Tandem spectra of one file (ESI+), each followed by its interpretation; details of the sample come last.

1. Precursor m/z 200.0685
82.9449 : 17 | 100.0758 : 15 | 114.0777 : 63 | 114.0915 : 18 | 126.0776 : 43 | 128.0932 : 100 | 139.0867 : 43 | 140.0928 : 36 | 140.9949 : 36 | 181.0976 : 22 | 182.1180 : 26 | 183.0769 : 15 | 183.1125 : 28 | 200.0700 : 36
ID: Ion formula C7H15KNO3+; adduct and structure open. Another ion of the same compound would help confirm this. Some main peaks are unassigned, so the spectrum may be mixed. RT = 0.2 min

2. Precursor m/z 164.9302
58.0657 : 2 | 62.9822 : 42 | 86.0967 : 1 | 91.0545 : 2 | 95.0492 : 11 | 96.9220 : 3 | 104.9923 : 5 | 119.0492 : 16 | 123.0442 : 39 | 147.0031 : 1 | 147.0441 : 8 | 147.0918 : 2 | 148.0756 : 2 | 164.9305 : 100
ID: No confident formula. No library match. RT = 0.3 min

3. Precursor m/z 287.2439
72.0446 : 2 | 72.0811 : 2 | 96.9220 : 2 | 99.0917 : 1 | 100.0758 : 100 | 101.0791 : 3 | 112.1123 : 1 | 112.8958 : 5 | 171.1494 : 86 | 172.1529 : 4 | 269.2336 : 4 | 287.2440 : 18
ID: Likely N1,N12-Diacetylspermine, CC(=O)NCCCNCCCCNCCCNC(C)=O (C14H30N4O2, [M+H]+). Likely class: Carboximidic acids and derivatives. RT = 0.3 min.
Peak assignments: 100.0758 C5H10NO+ from *CCCNC(C)=O; 171.1494 C9H19N2O+ from *CCCCNCCCNC(C)=O; 287.2440 C14H31N4O2+ (precursor)
Chance of each structure for C14H30N4O2 [M+H]+: 0.73 N1,N12-Diacetylspermine, CC(=O)NCCCNCCCCNCCCNC(C)=O; 0.27 other

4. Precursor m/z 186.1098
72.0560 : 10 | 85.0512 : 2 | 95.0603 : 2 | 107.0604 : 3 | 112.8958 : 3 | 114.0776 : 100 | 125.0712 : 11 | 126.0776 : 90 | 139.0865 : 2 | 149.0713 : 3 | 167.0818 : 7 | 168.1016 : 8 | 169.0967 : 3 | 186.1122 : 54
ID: Fragments with one fitting formula: 125.0712 C6H9N2O+. No confident formula. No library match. RT = 0.3 min

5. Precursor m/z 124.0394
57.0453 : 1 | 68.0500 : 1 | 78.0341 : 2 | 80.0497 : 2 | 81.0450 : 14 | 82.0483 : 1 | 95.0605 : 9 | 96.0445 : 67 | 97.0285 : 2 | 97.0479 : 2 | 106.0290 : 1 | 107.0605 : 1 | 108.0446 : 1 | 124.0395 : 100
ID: C6H6NO2+; most likely C6H5NO2 as [M+H]+. No structure assigned. RT = 0.3 min.
Peak assignments: 96.0445 C5H6NO+ loss of CO; 124.0395 C6H6NO2+ (precursor)
Chance of each structure for C6H5NO2 [M+H]+: 0.06 5-iminocyclohex-3-ene-1,2-dione, N=C1C=CC(=O)C(=O)C1; 0.06 6-iminocyclohex-3-ene-1,2-dione, N=C1CC=CC(=O)C1=O; 0.88 other

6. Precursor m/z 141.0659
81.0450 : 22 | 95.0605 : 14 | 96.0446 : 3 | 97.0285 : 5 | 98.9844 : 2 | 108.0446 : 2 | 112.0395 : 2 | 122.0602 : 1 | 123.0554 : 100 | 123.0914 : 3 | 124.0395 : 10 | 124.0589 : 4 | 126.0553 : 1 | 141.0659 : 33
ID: [M+H]+ of C6H8N2O2; best candidate, uncertain: imidazole propionate, O=C(O)CCc1c[nH]cn1. RT = 0.3 min.
Peak assignments: 81.0450 C4H5N2+ loss of C2H4O2; 95.0605 C5H7N2+ loss of CH2O2; 97.0285 C5H5O2+ loss of CH4N2; 123.0554 C6H7N2O+ loss of H2O; 124.0395 C6H6NO2+ loss of NH3; 141.0659 C6H9N2O2+ (precursor)
Chance of each structure for C6H8N2O2 [M+H]+: 0.52 imidazole propionate, O=C(O)CCc1c[nH]cn1; 0.05 2-(1,2-dihydropyrazin-2-yl)acetic acid, O=C(O)CC1C=NC=CN1; 0.43 other

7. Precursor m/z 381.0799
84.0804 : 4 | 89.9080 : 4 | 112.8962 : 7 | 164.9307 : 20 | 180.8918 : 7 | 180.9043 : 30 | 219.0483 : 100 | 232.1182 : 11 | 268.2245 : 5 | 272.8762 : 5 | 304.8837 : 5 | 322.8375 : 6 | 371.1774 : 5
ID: Reads as inorganic or metal-containing ion. A better scan would help confirm this. RT = 0.3 min

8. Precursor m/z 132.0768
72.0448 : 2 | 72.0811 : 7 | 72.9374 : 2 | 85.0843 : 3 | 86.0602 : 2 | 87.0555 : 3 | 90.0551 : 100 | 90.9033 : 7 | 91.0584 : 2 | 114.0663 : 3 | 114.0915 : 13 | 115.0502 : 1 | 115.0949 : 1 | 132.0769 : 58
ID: Likely Creatine, CN(CC(=O)O)C(=N)N (C4H9N3O2, [M+H]+). Likely class: Carboxylic acids and derivatives. RT = 0.3 min.
Peak assignments: 90.0551 C3H8NO2+ loss of CH2N2; 132.0769 C4H10N3O2+ (precursor)
Chance of each structure for C4H9N3O2 [M+H]+: 0.82 Creatine, CN(CC(=O)O)C(=N)N; 0.18 other

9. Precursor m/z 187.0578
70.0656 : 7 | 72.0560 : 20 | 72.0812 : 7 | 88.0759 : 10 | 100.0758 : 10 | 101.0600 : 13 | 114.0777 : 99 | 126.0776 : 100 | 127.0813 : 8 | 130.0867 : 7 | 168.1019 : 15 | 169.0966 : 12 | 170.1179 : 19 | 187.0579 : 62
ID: Tentative composition C6H12NaO5+. Another ion of the same compound would help confirm this. Some main peaks are unassigned, so the spectrum may be mixed. RT = 0.3 min

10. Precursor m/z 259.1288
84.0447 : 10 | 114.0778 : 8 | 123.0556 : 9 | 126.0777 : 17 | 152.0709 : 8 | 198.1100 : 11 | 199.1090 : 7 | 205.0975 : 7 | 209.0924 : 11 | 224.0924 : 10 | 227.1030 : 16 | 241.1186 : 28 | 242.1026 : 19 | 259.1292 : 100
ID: C11H19N2O5+; most likely C11H18N2O5 as [M+H]+. No structure assigned. RT = 0.3 min.
Peak assignments: 84.0447 C4H6NO+; 123.0556 C6H7N2O+; 152.0709 C8H10NO2+; 199.1090 C9H15N2O3+ loss of C2H4O2; 205.0975 C11H13N2O2+ loss of 3 H2O; 209.0924 C10H13N2O3+ loss of CH6O2; 224.0924 C11H14NO4+ loss of H2O + NH3; 227.1030 C10H15N2O4+ loss of CH4O; 241.1186 C11H17N2O4+ loss of H2O; 242.1026 C11H16NO5+ loss of NH3; 259.1292 C11H19N2O5+ (precursor)

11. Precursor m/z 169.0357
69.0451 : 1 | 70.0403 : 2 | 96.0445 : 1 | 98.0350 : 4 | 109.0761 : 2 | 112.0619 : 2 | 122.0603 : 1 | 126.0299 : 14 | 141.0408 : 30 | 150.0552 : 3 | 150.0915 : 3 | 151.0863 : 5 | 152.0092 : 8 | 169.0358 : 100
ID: Likely Uric acid, O=c1[nH]c(=O)c2[nH]c(O)nc2[nH]1 (C5H4N4O3, [M+H]+). Likely class: Imidazopyrimidines. RT = 0.3 min.
Peak assignments: 69.0451 C3H5N2+ loss of C2N2O3; 98.0350 C3H4N3O+ loss of C2HNO2; 126.0299 C4H4N3O2+ loss of HNCO; 141.0408 C4H5N4O2+ loss of CO; 169.0358 C5H5N4O3+ (precursor)
Chance of each structure for C5H4N4O3 [M+H]+: 0.86 Uric acid, O=c1[nH]c(=O)c2[nH]c(O)nc2[nH]1; 0.04 2,4-dihydro-1H-pyrazolo[4,3-d]pyrimidine-3,5,7-trione, O=c1[nH]c(=O)c2[nH][nH]c(=O)c2[nH]1; 0.10 other

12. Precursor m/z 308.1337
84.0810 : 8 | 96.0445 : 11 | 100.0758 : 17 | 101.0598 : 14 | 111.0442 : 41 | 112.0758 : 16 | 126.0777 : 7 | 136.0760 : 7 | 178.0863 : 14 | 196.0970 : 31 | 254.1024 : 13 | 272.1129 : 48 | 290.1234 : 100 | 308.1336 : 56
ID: C12H22NO8+; most likely C12H21NO8 as [M+H]+. No structure assigned. A better scan would help confirm this. RT = 0.4 min.
Peak assignments: 84.0810 C5H10N+; 96.0445 C5H6NO+; 100.0758 C5H10NO+; 101.0598 C5H9O2+; 111.0442 C6H7O2+; 112.0758 C6H10NO+; 136.0760 C8H10NO+; 178.0863 C10H12NO2+; 196.0970 C10H14NO3+; 254.1024 C12H16NO5+ loss of 3 H2O; 272.1129 C12H18NO6+ loss of 2 H2O; 290.1234 C12H20NO7+ loss of H2O; 308.1336 C12H22NO8+ (precursor)

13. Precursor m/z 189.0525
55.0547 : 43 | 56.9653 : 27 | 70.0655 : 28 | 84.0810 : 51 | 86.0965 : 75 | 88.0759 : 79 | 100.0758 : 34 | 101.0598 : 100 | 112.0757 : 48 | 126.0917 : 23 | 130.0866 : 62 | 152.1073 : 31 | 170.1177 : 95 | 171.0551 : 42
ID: Fragments with one fitting formula: 112.0757 C6H10NO+, 101.0598 C5H9O2+, 100.0758 C5H10NO+, 84.0810 C5H10N+, 70.0655 C4H8N+, 55.0547 C4H7+. Often a marker: 84.0810 (lysine or pipecolate immonium), 70.0655 (proline immonium); isomers are possible. No confident formula. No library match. RT = 0.4 min

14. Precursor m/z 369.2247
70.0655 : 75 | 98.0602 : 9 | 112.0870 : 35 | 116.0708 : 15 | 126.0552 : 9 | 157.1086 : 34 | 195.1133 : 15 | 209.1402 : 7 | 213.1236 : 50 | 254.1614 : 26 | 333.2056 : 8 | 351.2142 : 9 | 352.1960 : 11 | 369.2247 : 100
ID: [M+H]+ of C16H28N6O4; probably H-arg-pro-pro-oh sulfate salt, NC(N)=NCCCC(N)C(=O)N1CCCC1C(=O)N1CCCC1C(=O)O or a near isomer. Likely class: Polypeptides. RT = 0.4 min.
Peak assignments: 70.0655 C4H8N+; 98.0602 C5H8NO+; 112.0870 C5H10N3+; 116.0708 C5H10NO2+; 126.0552 C6H8NO2+; 157.1086 C6H13N4O+; 195.1133 C10H15N2O2+; 209.1402 C10H17N4O+; 213.1236 C10H17N2O3+; 254.1614 C11H20N5O2+; 351.2142 C16H27N6O3+ loss of H2O; 369.2247 C16H29N6O4+ (precursor)
Chance of each structure for C16H28N6O4 [M+H]+: 0.75 H-arg-pro-pro-oh sulfate salt, NC(N)=NCCCC(N)C(=O)N1CCCC1C(=O)N1CCCC1C(=O)O; 0.25 other

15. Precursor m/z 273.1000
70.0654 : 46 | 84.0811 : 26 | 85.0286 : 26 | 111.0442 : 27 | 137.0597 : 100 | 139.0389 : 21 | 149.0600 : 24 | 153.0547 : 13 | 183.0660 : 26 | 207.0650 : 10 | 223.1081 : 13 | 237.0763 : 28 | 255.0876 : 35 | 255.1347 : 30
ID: Fragments with one fitting formula: 153.0547 C8H9O3+, 111.0442 C6H7O2+, 85.0286 C4H5O2+, 84.0811 C5H10N+, 70.0654 C4H8N+. Often a marker: 84.0811 (lysine or pipecolate immonium), 70.0654 (proline immonium); isomers are possible. No confident formula. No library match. RT = 0.4 min

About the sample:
Source: Homo sapiens
Acquired on: Q Exactive
Study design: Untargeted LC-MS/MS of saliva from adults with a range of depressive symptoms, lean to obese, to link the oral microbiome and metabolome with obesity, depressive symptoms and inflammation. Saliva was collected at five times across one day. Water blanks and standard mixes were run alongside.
Time: 10:00 h
Extract: 80% methanol
Material: saliva
Project: SEED - Saliva Dataset
